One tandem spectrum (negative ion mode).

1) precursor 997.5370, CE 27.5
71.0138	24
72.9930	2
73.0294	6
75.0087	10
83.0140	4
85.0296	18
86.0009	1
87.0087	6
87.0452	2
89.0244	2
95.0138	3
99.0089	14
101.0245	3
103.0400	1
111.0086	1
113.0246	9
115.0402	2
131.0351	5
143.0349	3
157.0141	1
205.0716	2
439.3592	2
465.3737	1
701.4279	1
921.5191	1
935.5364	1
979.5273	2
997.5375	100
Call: C51H81O19-; most likely C51H82O19 as [M-H]-. No structure assigned. Confidence 0.90.
Peaks: 71.0138: C3H3O2- | 72.9930: C2HO3- | 73.0294: C3H5O2- | 75.0087: C2H3O3- | 83.0140: C4H3O2- | 85.0296: C4H5O2- | 87.0087: C3H3O3- | 87.0452: C4H7O2- | 89.0244: C3H5O3- | 95.0138: C5H3O2- | 99.0089: C4H3O3- | 101.0245: C4H5O3- | 103.0400: C4H7O3- | 113.0246: C5H5O3- | 115.0402: C5H7O3- | 131.0351: C5H7O4- | 143.0349: C6H7O4- | 157.0141: C6H5O5- | 205.0716: C8H13O6- | 439.3592: C30H47O2- | 701.4279: C40H61O10- | 979.5273: C51H79O18- | 997.5375: C51H81O19- precursor

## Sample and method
Organism listed for the study: Pterocarpus macrocarpus
Instrument: Q Exactive
Dataset: Reference metabolome of Pterocarpus macrocarpus, several tissues, redundant spectra removed
